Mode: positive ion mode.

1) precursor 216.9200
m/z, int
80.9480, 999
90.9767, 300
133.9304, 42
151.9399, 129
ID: Likely inorganic or metal-containing ion. Confidence 0.80. RT = 6.3 min

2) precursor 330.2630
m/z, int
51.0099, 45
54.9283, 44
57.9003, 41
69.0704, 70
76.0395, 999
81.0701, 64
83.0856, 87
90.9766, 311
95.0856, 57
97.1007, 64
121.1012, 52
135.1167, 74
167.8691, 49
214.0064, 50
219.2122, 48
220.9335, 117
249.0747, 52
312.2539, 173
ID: [M+H]+ of C18H35NO4; a weak lead is 3-hydroxyhexadecanoyl glycine, CCCCCCCCCCCCCC(O)CC(=O)NCC(=O)O or something close to it. Likely class: Carboxylic acids and derivatives. Confidence 0.68. RT = 6.4 min.
Chance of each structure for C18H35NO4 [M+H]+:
  3-hydroxyhexadecanoyl glycine, CCCCCCCCCCCCCC(O)CC(=O)NCC(=O)O (0.68)
  other (0.32)
Peak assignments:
  69.0704: C5H9+
  76.0395: C2H6NO2+
  81.0701: C6H9+
  83.0856: C6H11+
  95.0856: C7H11+
  97.1007: C7H13+
  121.1012: C9H13+
  135.1167: C10H15+
  312.2539: C18H34NO3+

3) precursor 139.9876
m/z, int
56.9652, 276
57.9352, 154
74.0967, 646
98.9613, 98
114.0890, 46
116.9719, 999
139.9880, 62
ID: Likely inorganic or metal-containing ion. Confidence 0.80. RT = 6.4 min

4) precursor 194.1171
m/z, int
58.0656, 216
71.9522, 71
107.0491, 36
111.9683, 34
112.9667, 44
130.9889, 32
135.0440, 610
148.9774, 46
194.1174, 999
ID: Ion C11H16NO2+, likely [M]+ of C11H16NO2; structure open. Confidence 0.80. RT = 6.2 min.
Chance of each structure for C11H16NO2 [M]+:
  (4-carboxyphenyl)methyl-trimethylazanium, C[N+](C)(C)Cc1ccc(C(=O)O)cc1 (0.48)
  (3-carboxyphenyl)methyl-trimethylazanium, C[N+](C)(C)Cc1cccc(C(=O)O)c1 (0.03)
  other (0.49)
Peak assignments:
  58.0656: C3H8N+
  107.0491: C7H7O+
  135.0440: C8H7O2+
  194.1174: C11H16NO2+ precursor

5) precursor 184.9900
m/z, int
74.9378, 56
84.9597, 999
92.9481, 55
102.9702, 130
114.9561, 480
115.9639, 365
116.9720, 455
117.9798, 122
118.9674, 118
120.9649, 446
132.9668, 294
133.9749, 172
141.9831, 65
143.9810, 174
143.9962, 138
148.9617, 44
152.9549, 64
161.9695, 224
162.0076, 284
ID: Likely inorganic or metal-containing ion. Confidence 0.80. RT = 6.2 min

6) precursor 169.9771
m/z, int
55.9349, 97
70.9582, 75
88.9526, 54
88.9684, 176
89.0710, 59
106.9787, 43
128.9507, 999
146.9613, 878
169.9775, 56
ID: Likely inorganic or metal-containing ion. Confidence 0.80. RT = 6.4 min

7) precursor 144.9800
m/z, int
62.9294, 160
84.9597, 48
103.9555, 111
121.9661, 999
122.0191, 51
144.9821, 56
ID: Likely inorganic or metal-containing ion. Confidence 0.80. RT = 6.4 min

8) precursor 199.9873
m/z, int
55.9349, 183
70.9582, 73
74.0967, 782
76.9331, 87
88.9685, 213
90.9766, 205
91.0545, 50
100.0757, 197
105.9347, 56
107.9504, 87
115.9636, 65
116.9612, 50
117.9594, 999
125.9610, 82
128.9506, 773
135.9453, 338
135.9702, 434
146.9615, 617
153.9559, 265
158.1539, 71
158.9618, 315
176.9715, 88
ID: Likely inorganic or metal-containing ion. Confidence 0.80. RT = 6.4 min

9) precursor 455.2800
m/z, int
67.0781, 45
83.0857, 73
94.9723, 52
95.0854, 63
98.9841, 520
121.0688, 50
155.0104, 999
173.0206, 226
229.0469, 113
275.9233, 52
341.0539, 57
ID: Fragments with one fitting formula: 95.0854 C7H11+, 83.0857 C6H11+. RT = 6.2 min

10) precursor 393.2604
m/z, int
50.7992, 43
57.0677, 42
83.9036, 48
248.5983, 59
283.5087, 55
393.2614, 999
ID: The ion is C21H38NaO5+. This ion alone may not settle the call. RT = 6.5 min

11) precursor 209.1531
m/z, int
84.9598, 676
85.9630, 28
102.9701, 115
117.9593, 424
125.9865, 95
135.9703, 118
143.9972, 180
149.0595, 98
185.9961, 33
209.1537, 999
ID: The ion is C13H21O2+. This scan alone may not settle the call. Much of the strong signal is not assigned to this ion. RT = 6.2 min

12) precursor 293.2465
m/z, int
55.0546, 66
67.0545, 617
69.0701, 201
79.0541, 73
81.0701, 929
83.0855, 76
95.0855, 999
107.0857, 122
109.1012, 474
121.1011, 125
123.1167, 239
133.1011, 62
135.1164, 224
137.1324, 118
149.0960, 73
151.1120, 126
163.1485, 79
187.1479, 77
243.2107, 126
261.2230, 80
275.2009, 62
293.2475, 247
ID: Tentatively the lipid FA 18:3 methyl ester (C19H32O2, [M+H]+). Confidence 0.57. RT = 6.2 min.
Peak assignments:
  55.0546: C4H7+
  67.0545: C5H7+
  69.0701: C5H9+
  79.0541: C6H7+
  81.0701: C6H9+
  83.0855: C6H11+
  95.0855: C7H11+
  107.0857: C8H11+
  109.1012: C8H13+
  121.1011: C9H13+
  123.1167: C9H15+
  133.1011: C10H13+
  135.1164: C10H15+
  137.1324: C10H17+
  149.0960: C10H13O+
  151.1120: C10H15O+
  163.1485: C12H19+
  243.2107: C18H27+
  293.2475: C19H33O2+ precursor

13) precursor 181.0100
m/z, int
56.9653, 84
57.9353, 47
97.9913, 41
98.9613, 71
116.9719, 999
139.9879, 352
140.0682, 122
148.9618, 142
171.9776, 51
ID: Likely inorganic or metal-containing ion. Confidence 0.80. RT = 6.4 min

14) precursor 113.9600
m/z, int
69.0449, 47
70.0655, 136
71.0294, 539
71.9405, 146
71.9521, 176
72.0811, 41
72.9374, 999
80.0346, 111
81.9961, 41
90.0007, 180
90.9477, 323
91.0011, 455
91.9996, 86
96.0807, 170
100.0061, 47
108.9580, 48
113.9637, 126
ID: Not annotated. RT = 6.3 min

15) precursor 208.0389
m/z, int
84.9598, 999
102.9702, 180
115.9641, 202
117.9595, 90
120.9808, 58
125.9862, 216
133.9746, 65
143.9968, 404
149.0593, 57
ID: Likely calcium adduct ion: CaC7H10N3O2+. Confidence 0.80. RT = 6.5 min

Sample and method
Species: Rattus norvegicus
MS platform: Q Exactive
Preparation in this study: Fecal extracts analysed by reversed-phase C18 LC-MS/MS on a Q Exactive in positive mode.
This injection: material: feces; treatment: prebiotic diet
Dataset: ONR Primary - Rat - fecal
Repository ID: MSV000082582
